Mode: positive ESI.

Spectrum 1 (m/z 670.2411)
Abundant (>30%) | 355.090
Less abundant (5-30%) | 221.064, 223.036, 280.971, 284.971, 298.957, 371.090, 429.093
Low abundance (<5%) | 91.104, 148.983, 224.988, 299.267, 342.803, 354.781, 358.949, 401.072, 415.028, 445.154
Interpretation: Likely siloxane background ion. A better scan would help confirm this. RT 9.0 min.

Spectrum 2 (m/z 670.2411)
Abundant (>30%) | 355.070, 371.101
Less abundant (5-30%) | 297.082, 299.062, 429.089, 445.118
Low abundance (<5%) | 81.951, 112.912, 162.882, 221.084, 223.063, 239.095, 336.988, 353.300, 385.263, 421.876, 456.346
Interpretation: Likely siloxane background ion. RT 9.0 min.

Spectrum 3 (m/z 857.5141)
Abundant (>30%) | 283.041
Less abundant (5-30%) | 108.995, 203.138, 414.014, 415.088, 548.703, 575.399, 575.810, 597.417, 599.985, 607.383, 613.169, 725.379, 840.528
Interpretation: Ion formula probably C43H79NaO13P+. A better scan would help confirm this. RT 9.0 min.

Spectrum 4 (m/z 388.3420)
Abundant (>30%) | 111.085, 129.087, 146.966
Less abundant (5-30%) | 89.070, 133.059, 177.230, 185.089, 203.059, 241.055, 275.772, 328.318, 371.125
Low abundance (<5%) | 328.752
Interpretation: Ion formula probably C22H46NO4+. A better scan would help confirm this. Some main peaks are unassigned, so the spectrum may be mixed. RT 9.0 min.

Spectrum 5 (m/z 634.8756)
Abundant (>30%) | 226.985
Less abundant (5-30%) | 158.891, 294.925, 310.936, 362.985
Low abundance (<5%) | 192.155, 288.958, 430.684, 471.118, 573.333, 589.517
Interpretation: Likely inorganic or metal-containing ion. RT 8.9 min.

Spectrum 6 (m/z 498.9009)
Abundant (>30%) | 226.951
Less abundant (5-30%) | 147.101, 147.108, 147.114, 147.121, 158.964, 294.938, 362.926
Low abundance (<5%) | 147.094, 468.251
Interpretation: Likely inorganic or metal-containing ion. RT 8.9 min.

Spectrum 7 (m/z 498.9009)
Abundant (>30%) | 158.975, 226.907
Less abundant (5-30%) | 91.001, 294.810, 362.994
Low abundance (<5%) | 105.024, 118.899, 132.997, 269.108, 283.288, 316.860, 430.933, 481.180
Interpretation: Likely inorganic or metal-containing ion. A better scan would help confirm this. RT 8.9 min.

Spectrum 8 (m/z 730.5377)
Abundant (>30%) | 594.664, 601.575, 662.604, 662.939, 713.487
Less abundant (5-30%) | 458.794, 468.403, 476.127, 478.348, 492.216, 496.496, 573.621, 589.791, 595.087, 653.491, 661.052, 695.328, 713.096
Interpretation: Ion formula probably C40H77NO8P+. Some main peaks are unassigned, so the spectrum may be mixed. RT 9.0 min.

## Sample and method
Source: Komagataella phaffii
Instrument: Orbitrap ID-X
Method: reverse phase, positive mode, MSn (MS3) on Orbitrap ID-X
Material: yeast cells
Title: Komagataella phaffii lipids RP IDX
Tags: yeast, RP, lipids
Repository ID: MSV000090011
